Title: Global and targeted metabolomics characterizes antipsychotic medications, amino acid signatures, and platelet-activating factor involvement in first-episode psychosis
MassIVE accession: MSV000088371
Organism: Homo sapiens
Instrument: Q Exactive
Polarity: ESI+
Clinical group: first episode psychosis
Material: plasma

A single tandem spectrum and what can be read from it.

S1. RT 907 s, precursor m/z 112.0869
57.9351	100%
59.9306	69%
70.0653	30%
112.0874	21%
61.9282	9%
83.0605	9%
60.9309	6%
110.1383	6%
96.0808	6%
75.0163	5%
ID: Ion formula probably C5H10N3+. Much of the strong signal is not assigned to this ion.
